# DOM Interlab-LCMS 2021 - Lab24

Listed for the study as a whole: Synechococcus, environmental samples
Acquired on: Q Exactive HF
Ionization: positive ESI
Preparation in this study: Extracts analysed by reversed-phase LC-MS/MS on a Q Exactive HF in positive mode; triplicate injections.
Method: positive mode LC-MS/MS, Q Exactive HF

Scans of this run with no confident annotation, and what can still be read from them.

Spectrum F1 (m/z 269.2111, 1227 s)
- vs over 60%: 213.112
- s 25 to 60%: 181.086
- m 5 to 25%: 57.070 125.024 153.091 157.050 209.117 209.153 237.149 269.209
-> Composition C16H29O3+; not identified further. A better scan would help confirm this. Some main peaks are unassigned, so the spectrum may be mixed.

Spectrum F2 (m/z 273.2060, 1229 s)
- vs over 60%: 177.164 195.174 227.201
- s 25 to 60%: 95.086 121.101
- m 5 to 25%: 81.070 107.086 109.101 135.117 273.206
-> [M+H]+ of C15H28O4; a weak lead is 14-methoxy-14-oxotetradecanoic acid, COC(=O)CCCCCCCCCCCCC(=O)O or something close to it. Likely class: Fatty Acyls.
Fragment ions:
81.070 C6H9+
95.086 C7H11+
107.086 C8H11+
109.101 C8H13+
121.101 C9H13+
135.117 C10H15+
177.164 C13H21+ (C2H8O4 lost)
195.174 C13H23O+ (C2H6O3 lost)
227.201 C14H27O2+ (CH2O2 lost)
273.206 precursor
Chance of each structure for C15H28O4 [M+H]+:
14-methoxy-14-oxotetradecanoic acid, COC(=O)CCCCCCCCCCCCC(=O)O (44%)
none of these (56%)

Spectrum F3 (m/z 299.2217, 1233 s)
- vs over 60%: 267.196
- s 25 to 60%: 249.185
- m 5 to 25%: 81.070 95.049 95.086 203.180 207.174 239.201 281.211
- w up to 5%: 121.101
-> Ion C17H31O4+, likely [M+H]+ of C17H30O4; structure open.
Fragment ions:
81.070 C6H9+
95.049 C6H7O+
95.086 C7H11+
121.101 C9H13+
203.180 C15H23+ (C2H8O4 lost)
207.174 C14H23O+ (C3H8O3 lost)
239.201 C15H27O2+ (C2H4O2 lost)
249.185 C16H25O2+ (CH6O2 lost)
267.196 C16H27O3+ (CH4O lost)
281.211 C17H29O3+ (H2O lost)

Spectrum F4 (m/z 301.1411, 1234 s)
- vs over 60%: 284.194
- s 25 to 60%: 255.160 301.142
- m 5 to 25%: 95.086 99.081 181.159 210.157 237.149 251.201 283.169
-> Composition C16H22NaO4+; not identified further. A better scan would help confirm this.

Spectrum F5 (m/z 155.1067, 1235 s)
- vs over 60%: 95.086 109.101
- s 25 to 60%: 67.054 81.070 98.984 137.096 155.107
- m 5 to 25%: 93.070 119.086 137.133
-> Ion C9H15O2+, likely [M+H]+ of C9H14O2; structure open.
Fragment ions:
67.054 C5H7+ (C4H8O2 lost)
81.070 C6H9+ (C3H6O2 lost)
93.070 C7H9+ (C2H6O2 lost)
95.086 C7H11+ (C2H4O2 lost)
109.101 C8H13+ (CH2O2 lost)
119.086 C9H11+ (2 H2O lost)
137.096 C9H13O+ (H2O lost)
155.107 precursor
Chance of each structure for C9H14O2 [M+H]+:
5-pent-1-enyloxolan-2-one, CCCC=CC1CCC(=O)O1 (18%)
none of these (82%)

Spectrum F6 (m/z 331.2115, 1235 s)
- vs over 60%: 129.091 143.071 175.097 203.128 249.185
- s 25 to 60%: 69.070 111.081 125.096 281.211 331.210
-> Tentative formulas, best first: C17H31O6+, score 0.85. Top candidate: [M+H]+ of C17H30O6. Under C17H31O6+: main product ions: 249.185 C16H25O2+, 203.128 C10H19O4+, 175.097 C8H15O4+, 143.071 C7H11O3+, 129.091 C7H13O2+, 125.096 C8H13O+, 111.081 C7H11O+, 69.070 C5H9+. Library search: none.

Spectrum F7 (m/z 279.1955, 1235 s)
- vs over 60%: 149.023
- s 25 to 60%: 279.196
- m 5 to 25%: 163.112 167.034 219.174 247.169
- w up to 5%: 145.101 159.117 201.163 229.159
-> Composition C17H27O3+; not identified further.

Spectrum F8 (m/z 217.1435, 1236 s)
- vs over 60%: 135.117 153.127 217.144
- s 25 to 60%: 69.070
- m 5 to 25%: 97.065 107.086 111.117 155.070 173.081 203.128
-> [M+H]+ of C11H20O4, probably Undecanedioic acid, O=C(O)CCCCCCCCCC(=O)O.
Fragment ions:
69.070 C5H9+
97.065 C6H9O+
107.086 C8H11+
111.117 C8H15+
135.117 C10H15+ (CH6O4 lost)
153.127 C10H17O+ (CH2O2 + H2O lost)
155.070 C8H11O3+ (C3H10O lost)
173.081 C8H13O4+ (C3H8 lost)
203.128 C10H19O4+ (CH2 lost)
217.144 precursor
Chance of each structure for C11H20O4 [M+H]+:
Undecanedioic acid, O=C(O)CCCCCCCCCC(=O)O (84%)
none of these (16%)

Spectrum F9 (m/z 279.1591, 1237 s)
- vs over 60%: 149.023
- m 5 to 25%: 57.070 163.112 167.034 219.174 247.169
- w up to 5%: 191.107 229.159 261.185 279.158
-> [M+H]+ of C16H22O4; probably Dibutyl phthalate, CCCCOC(=O)c1ccccc1C(=O)OCCCC or a near isomer. Likely class: Benzene and substituted derivatives.
Fragment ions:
57.070 C4H9+
149.023 C8H5O3+
163.112 C11H15O+
167.034 C8H7O4+
279.158 precursor
Chance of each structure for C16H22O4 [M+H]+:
Dibutyl phthalate, CCCCOC(=O)c1ccccc1C(=O)OCCCC (45%)
Diisobutyl phthalate, CC(C)COC(=O)c1ccccc1C(=O)OCC(C)C (9%)
di-sec-butyl phthalate, CCC(C)OC(=O)c1ccccc1C(=O)OC(C)CC (6%)
Dibutyl terephthalate, CCCCOC(=O)c1ccc(C(=O)OCCCC)cc1 (5%)
Octyl hydrogen phthalate, CCCCCCCCOC(=O)c1ccccc1C(=O)O (4%)
none of these (31%)

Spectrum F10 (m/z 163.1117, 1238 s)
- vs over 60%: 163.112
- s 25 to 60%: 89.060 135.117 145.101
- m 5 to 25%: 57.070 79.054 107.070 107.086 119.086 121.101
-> Composition C11H15O+; not identified further.
Fragment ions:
57.070 C4H9+
79.054 C6H7+ (C5H8O lost)
107.086 C8H11+ (C3H4O lost)
119.086 C9H11+ (C2H4O lost)
121.101 C9H13+ (C2H2O lost)
135.117 C10H15+ (CO lost)
145.101 C11H13+ (H2O lost)
163.112 precursor

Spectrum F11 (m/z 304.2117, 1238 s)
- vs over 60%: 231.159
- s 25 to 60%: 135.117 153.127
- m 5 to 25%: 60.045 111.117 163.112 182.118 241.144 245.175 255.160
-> Best ion formula, uncertain: C15H30NO5+. The call may need more than this one scan.
Fragment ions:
111.117 C8H15+
135.117 C10H15+
153.127 C10H17O+
163.112 C11H15O+
231.159 C12H23O4+ (C3H7NO lost)
241.144 C13H21O4+ (C2H9NO lost)
245.175 C13H25O4+ (C2H5NO lost)
255.160 C14H23O4+ (CH7NO lost)

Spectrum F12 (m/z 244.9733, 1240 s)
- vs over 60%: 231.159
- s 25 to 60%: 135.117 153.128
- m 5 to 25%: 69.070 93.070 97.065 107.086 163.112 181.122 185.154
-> No confident formula. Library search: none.

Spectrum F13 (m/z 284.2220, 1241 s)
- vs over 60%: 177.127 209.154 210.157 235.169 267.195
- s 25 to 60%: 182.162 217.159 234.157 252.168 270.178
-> Ion C16H30NO3+, likely [M+NH4]+ of C16H26O3; structure open.

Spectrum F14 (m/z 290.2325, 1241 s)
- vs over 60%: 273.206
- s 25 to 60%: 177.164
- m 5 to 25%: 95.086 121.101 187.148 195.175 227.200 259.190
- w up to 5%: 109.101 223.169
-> [M+NH4]+ of C15H28O4; a weak lead is 14-methoxy-14-oxotetradecanoic acid, COC(=O)CCCCCCCCCCCCC(=O)O or something close to it. Likely class: Fatty Acyls.
Fragment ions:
95.086 C7H11+
109.101 C8H13+
121.101 C9H13+
177.164 C13H21+
187.148 C14H19+
195.175 C13H23O+ (C2H9NO3 lost)
223.169 C14H23O2+ (CH9NO2 lost)
227.200 C14H27O2+ (CH5NO2 lost)
259.190 C14H27O4+ (CH5N lost)
273.206 C15H29O4+ (NH3 lost)
Chance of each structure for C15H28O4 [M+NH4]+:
14-methoxy-14-oxotetradecanoic acid, COC(=O)CCCCCCCCCCCCC(=O)O (27%)
Pentadecanedioic acid, O=C(O)CCCCCCCCCCCCCC(=O)O (5%)
none of these (68%)

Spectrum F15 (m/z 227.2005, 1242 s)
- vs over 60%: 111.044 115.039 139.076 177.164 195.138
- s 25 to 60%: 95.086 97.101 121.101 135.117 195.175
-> Tentatively the lipid FA 13:1 methyl ester (C14H26O2, [M+H]+).
Fragment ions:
95.086 C7H11+
97.101 C7H13+
121.101 C9H13+
177.164 C13H21+ (CH6O2 lost)
195.175 C13H23O+ (CH4O lost)

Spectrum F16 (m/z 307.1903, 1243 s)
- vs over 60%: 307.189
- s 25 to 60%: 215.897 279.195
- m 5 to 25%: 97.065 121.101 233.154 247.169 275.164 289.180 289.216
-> Mass differences fit H2O to 289.180, CO to 279.195, CH4O to 275.164, C2H4O2 to 247.169. Small ions: 121.101 C9H13+, 97.065 C6H9O+. No confident formula. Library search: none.

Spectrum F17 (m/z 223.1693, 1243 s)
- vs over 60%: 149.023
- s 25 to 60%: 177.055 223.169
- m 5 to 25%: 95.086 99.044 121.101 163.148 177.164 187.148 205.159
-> Composition C14H23O2+; not identified further. Some main peaks are unassigned, so the spectrum may be mixed.

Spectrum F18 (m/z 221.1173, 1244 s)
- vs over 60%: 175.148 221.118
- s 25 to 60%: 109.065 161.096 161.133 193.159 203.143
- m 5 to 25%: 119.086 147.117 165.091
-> Composition C13H17O3+; not identified further.
Fragment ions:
109.065 C7H9O+
119.086 C9H11+
147.117 C11H15+ (C2H2O3 lost)
161.096 C11H13O+ (C2H4O2 lost)
165.091 C10H13O2+ (C3H4O lost)
221.118 precursor

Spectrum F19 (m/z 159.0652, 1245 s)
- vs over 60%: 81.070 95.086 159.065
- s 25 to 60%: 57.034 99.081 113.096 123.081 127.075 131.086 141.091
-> Ion C7H11O4+, likely [M+H]+ of C7H10O4; structure open.

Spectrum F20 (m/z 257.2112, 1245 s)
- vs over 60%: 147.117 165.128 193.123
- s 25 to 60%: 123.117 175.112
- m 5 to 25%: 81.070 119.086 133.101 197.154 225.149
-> Ion C15H29O3+, likely [M+H]+ of C15H28O3; structure open. Some main peaks are unassigned, so the spectrum may be mixed.

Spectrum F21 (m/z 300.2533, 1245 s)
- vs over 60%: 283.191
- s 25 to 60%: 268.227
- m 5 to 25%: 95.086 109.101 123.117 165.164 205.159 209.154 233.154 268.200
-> Best ion formula, uncertain: C17H34NO3+. Some main peaks are unassigned, so the spectrum may be mixed.

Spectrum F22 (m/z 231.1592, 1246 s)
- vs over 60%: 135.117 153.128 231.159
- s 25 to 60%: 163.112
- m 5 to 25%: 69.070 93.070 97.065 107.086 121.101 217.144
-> [M+H]+ of C12H22O4; a weak lead is 11-methoxy-11-oxoundecanoic acid, COC(=O)CCCCCCCCCC(=O)O or something close to it.
Fragment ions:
69.070 C5H9+
93.070 C7H9+
97.065 C6H9O+
107.086 C8H11+
121.101 C9H13+
135.117 C10H15+ (C2H8O4 lost)
153.128 C10H17O+ (C2H6O3 lost)
163.112 C11H15O+ (CH8O3 lost)
217.144 C11H21O4+ (CH2 lost)
231.159 precursor
Chance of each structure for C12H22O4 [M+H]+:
11-methoxy-11-oxoundecanoic acid, COC(=O)CCCCCCCCCC(=O)O (18%)
Dodecanedioic acid, O=C(O)CCCCCCCCCCC(=O)O (13%)
none of these (69%)

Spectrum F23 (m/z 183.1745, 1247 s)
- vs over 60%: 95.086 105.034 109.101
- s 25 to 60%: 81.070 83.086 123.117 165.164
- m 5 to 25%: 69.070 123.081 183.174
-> Ion C12H23O+, likely [M+H]+ of C12H22O; structure open.
Fragment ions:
69.070 C5H9+
81.070 C6H9+
83.086 C6H11+
95.086 C7H11+ (C5H12O lost)
109.101 C8H13+ (C4H10O lost)
123.117 C9H15+ (C3H8O lost)
165.164 C12H21+ (H2O lost)
183.174 precursor

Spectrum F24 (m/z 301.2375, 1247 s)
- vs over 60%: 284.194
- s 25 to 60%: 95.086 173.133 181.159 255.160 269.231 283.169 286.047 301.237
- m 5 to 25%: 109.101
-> Composition C17H33O4+; not identified further. A better scan would help confirm this.

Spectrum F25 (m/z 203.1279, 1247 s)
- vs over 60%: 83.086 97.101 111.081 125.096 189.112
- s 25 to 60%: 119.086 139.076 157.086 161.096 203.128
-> [M+H]+ of C10H18O4; probably Sebacic acid, O=C(O)CCCCCCCCC(=O)O or a near isomer.
Fragment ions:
83.086 C6H11+
97.101 C7H13+
111.081 C7H11O+ (C3H8O3 lost)
119.086 C9H11+ (CH8O4 lost)
125.096 C8H13O+ (C2H6O3 lost)
139.076 C8H11O2+ (C2H8O2 lost)
157.086 C8H13O3+ (C2H6O lost)
189.112 C9H17O4+ (CH2 lost)
203.128 precursor
Chance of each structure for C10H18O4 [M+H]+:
Sebacic acid, O=C(O)CCCCCCCCC(=O)O (18%)
COC(=O)CCCCCCCC(=O)O (5%)
none of these (77%)

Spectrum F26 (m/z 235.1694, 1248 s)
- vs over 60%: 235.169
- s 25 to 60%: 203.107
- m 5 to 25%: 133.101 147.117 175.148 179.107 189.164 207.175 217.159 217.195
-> Composition C15H23O2+; not identified further.
Fragment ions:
133.101 C10H13+
147.117 C11H15+ (C4H8O2 lost)
175.148 C13H19+ (C2H4O2 lost)
179.107 C11H15O2+ (C4H8 lost)
189.164 C14H21+ (CH2O2 lost)
207.175 C14H23O+ (CO lost)
217.159 C15H21O+ (H2O lost)
235.169 precursor
Chance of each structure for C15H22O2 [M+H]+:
Valerenic acid, CC(=CC1CCC(C)C2CCC(C)=C12)C(=O)O (45%)
CC1CCC2C(C(=O)O)=CC3CC(C)(C)CC132 (5%)
CC1=C2CCC(C(=O)O)C23CCC(C3)C1(C)C (4%)
none of these (46%)

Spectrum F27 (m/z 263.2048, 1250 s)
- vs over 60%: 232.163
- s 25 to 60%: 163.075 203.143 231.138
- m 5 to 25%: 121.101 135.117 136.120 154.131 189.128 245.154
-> Mass differences fit CH5N to 232.163. No confident formula. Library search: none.

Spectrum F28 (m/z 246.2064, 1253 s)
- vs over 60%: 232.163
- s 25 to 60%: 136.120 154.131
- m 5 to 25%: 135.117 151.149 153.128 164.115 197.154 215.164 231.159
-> Ion C13H28NO3+, likely [M+NH4]+ of C13H24O3; structure open. Some main peaks are unassigned, so the spectrum may be mixed.

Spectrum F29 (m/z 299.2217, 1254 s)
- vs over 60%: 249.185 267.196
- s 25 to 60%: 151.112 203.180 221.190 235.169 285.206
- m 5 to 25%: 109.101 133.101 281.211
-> Tentatively the lipid FA 16:2;O2 methyl ester (C17H30O4, [M+H]+).
Fragment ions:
109.101 C8H13+
133.101 C10H13+
151.112 C10H15O+
203.180 C15H23+ (C2H8O4 lost)
221.190 C15H25O+ (C2H6O3 lost)
235.169 C15H23O2+ (C2H8O2 lost)
249.185 C16H25O2+ (CH6O2 lost)
267.196 C16H27O3+ (CH4O lost)
281.211 C17H29O3+ (H2O lost)
285.206 C16H29O4+ (CH2 lost)

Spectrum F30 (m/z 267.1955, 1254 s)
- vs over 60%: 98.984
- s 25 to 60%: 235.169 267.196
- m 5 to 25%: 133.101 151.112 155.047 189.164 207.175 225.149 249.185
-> Composition C16H27O3+; not identified further.
Fragment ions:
133.101 C10H13+
151.112 C10H15O+
189.164 C14H21+ (C2H6O3 lost)
207.175 C14H23O+ (C2H4O2 lost)
225.149 C13H21O3+ (C3H6 lost)
235.169 C15H23O2+ (CH4O lost)
249.185 C16H25O2+ (H2O lost)
267.196 precursor
